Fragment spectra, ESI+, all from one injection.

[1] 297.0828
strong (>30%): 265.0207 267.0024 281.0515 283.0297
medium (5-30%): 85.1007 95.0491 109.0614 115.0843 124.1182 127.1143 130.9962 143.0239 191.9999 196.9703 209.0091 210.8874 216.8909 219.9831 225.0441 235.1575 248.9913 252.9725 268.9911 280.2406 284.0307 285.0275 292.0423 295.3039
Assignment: Ion formula probably C12H13F3N2NaO2+. Much of the strong signal is not assigned to this ion. Observed at 739 s.

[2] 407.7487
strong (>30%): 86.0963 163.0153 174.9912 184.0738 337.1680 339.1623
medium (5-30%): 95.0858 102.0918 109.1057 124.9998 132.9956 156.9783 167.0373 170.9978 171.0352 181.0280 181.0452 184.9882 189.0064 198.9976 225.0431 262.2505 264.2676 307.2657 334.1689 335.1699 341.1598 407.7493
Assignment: Formula: undetermined. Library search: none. Observed at 722 s.

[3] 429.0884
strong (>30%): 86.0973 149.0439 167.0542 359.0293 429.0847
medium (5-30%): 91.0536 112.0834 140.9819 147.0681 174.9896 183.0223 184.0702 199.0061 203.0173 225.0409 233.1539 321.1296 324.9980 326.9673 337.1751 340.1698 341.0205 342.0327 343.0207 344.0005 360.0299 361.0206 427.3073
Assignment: Formula: undetermined. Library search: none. Observed at 748 s.

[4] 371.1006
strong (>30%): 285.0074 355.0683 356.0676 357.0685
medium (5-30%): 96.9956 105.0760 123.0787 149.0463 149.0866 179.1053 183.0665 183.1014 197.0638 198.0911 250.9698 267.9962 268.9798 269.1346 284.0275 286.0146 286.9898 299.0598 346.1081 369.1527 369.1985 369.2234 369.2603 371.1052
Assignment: Likely siloxane background ion. A better scan would help confirm this. (p = 0.93). Observed at 728 s.

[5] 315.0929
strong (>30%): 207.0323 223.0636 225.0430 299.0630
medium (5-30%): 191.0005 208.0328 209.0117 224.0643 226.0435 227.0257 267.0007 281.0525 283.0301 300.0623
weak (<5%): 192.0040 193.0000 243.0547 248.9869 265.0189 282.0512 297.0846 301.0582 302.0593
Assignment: Likely siloxane background ion. (p = 0.95). Observed at 734 s.

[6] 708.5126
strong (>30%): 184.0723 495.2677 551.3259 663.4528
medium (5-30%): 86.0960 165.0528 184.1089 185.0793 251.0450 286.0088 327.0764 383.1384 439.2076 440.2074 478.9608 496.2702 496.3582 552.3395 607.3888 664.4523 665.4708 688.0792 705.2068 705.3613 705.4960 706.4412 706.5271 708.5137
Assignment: Mass differences fit C2H7N to 663.4528. Formula: undetermined. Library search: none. Observed at 720 s.

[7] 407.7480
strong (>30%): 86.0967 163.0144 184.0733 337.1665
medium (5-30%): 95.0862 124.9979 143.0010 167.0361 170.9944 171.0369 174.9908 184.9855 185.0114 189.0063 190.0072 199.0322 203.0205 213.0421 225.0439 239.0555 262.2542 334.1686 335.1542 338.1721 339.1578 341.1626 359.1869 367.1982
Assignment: Formula: undetermined. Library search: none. Observed at 721 s.

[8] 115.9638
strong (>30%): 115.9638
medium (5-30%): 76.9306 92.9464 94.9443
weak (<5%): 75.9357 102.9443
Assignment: Likely inorganic or metal-containing ion. (p = 0.65). Observed at 714 s.

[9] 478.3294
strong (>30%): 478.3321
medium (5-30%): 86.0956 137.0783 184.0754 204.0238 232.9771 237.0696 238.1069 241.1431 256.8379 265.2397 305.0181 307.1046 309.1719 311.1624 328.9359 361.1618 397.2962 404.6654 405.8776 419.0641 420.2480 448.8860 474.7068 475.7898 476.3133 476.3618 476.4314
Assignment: Ion formula probably C24H49NO6P+. Observed at 714 s.

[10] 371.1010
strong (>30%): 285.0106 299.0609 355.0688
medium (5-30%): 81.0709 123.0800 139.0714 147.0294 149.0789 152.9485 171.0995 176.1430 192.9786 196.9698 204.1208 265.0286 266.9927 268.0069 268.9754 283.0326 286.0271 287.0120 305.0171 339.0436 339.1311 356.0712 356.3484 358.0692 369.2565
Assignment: Likely siloxane background ion. A better scan would help confirm this. (p = 0.93). Observed at 729 s.

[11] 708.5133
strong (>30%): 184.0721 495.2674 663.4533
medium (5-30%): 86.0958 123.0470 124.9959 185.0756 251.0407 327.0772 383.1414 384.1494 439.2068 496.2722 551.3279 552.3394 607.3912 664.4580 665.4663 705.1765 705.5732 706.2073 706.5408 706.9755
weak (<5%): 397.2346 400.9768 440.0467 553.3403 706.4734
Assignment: Mass differences fit C2H7N to 663.4533. Formula: undetermined. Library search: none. Observed at 719 s.

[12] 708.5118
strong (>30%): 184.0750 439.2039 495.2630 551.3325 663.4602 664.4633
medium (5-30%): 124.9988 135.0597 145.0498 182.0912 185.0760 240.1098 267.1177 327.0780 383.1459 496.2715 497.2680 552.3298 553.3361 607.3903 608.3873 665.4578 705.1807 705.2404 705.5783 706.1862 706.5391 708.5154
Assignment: Formula: undetermined. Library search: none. Observed at 718 s.

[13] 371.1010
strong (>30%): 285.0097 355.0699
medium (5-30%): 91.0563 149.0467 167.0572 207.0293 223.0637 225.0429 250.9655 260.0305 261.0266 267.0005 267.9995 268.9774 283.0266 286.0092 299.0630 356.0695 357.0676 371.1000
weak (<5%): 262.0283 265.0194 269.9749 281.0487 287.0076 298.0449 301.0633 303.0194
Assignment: Likely siloxane background ion. (p = 0.95). Observed at 733 s.

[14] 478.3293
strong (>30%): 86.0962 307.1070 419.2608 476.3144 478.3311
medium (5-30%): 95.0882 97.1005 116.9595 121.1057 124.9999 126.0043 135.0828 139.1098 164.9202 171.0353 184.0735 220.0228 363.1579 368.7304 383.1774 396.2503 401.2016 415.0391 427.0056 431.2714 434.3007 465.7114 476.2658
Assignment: Ion formula probably C24H49NO6P+. Observed at 717 s.

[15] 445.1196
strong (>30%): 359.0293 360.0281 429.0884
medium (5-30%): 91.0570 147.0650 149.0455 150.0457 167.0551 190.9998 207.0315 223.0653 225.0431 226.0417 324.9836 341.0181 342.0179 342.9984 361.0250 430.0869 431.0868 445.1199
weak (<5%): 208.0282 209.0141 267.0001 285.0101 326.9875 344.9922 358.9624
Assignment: Likely siloxane background ion. (p = 0.95). Observed at 733 s.

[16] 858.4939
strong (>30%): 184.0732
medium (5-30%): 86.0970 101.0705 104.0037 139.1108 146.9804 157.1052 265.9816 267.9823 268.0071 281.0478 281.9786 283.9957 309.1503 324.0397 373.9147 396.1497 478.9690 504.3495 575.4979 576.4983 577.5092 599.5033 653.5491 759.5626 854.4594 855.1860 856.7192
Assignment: Formula: undetermined. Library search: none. Observed at 723 s.

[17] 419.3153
strong (>30%): 149.0238 [C8H5O3+]
medium (5-30%): 85.1013 [C6H13+] 86.0925 121.0258 127.1488 [C9H19+] 150.0256 167.0352 184.0713 198.0239 215.0209 227.0346 253.0215 303.1806 337.1661 339.1809 412.2882
weak (<5%): 86.1071 122.0329 130.9817 135.9568 140.9851 152.9794 152.9971 160.1733 163.0120 184.0033 225.0505 235.8673
Assignment: Likely formula C26H42O4 ([M+H]+, ion C26H43O4+). (p = 0.82). Observed at 744 s.

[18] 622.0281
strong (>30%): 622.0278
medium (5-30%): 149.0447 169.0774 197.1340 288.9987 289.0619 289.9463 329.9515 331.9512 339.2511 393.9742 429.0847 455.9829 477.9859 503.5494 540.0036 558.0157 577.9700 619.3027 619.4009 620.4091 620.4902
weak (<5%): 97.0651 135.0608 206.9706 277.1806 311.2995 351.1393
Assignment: Formula: undetermined. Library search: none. Observed at 718 s.

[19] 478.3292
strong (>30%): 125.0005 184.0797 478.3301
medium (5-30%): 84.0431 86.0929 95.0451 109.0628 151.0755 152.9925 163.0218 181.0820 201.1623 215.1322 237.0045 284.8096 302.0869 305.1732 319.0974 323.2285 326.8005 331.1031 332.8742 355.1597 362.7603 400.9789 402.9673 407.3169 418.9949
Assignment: Ion formula probably C24H49NO6P+. A better scan would help confirm this. Observed at 716 s.

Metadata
Instrument: maXis 4G
Run type: blank
Dataset: Nobel twin study blood plasma
